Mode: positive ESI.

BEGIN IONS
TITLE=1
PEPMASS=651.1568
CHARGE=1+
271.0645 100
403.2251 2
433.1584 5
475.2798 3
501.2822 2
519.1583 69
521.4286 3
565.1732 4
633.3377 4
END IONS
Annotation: Composition C29H31O17+; not identified further. A better scan would help confirm this. Retention time: 62.7 min. Energy setting: 35.

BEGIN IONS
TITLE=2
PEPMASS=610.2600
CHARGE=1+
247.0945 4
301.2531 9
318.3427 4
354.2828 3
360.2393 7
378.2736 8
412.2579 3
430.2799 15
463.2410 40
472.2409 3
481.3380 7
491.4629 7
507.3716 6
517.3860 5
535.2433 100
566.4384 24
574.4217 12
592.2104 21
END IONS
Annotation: Ranked ion formulas (unconfirmed): C28H40N3O12+ (54% of fragment height). Retention time: 62.7 min. Energy setting: 35.

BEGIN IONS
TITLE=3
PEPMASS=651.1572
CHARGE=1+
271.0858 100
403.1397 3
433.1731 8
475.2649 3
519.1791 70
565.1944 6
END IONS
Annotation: Ranked ion formulas (unconfirmed): C37H26F3N2O4S+ (86% of fragment height). Retention time: 61.2 min. Energy setting: 35.

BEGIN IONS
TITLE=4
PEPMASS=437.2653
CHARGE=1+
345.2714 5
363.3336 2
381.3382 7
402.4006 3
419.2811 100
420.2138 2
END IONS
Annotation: Tentative composition C21H42O7P+. Much of the strong signal is not assigned to this ion. Retention time: 63.8 min. Energy setting: 35.

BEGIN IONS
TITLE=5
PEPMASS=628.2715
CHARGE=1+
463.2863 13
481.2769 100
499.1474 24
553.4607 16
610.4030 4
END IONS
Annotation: Not annotated. Retention time: 61.2 min. Energy setting: 35.

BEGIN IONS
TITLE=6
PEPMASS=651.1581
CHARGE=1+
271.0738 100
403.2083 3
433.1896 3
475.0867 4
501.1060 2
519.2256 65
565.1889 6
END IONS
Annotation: Composition C29H31O17+; not identified further. A better scan would help confirm this. Retention time: 62.6 min. Energy setting: 35.

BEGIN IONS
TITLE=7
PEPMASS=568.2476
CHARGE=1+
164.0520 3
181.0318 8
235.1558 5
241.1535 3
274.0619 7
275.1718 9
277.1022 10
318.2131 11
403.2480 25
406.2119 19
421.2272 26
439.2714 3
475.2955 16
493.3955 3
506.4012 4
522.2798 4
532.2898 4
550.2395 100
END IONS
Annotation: Ranked ion formulas (unconfirmed): C30H38N3O6S+ (75% of fragment height). Retention time: 62.2 min. Energy setting: 35.

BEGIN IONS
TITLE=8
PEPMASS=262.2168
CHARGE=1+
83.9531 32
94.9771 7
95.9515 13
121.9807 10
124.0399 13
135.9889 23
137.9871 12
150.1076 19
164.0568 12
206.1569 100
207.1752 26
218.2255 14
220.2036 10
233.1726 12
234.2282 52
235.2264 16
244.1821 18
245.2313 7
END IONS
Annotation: Unknown. Retention time: 62.4 min. Energy setting: 35.

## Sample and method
Listed for the study as a whole: Petroselinum crispum, blank sample
MS platform: LTQ-FT (Thermo Fisher Scientific)
Sample: treatment: cultivation shelf grown, 34S labeled; organism: Petroselinum crispum; tissue: root; cultivar: Paramount
Project: LC-MS analysis of parsley
